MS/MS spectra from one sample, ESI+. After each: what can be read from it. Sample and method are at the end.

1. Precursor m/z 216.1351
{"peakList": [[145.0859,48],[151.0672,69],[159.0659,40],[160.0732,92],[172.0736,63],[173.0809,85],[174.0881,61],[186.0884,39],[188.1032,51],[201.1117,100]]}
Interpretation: Mass differences fit C2H4 to 188.1032, C3H6 to 174.0881, C4H8 to 160.0732. Formula candidates: C9H18N3O3+ 0.23. Observed at 301 s.

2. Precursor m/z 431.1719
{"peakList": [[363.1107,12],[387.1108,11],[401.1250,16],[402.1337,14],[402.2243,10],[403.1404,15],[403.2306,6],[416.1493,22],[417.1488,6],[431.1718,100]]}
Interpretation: Mass differences fit C2H4 to 403.1404, C5H8 to 363.1107. Formula candidates: C20H31O8S+ 0.09. Observed at 301 s.

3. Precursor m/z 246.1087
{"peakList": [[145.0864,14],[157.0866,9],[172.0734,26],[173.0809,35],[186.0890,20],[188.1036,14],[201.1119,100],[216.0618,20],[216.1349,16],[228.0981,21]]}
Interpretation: Mass differences fit H2O to 228.0981, C2H4O2 to 186.0890. Formula candidates: C9H16N3O5+ 0.87. If right, neutral C9H15N3O5, [M+H]+. Under C9H16N3O5+: assigned ions: 228.0981 C9H14N3O4+, 216.0618 C7H10N3O5+, 188.1036 C7H14N3O3+, 186.0890 C7H12N3O3+, 173.0809 C8H13O4+, 172.0734 C6H10N3O3+, 157.0866 C8H13O3+, 145.0864 C7H13O3+. Observed at 302 s.

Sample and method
Source given for the study: food metagenome
Acquired on: maXis
Sample: method: C18 RP-UHPLC, positive mode, maXis Impact; extract: ethanol
Project: GFOP - Food - Plate8 normalLQ
Tags: Global FoodOmics, GFOP, food, beverage, liquid, metabolome
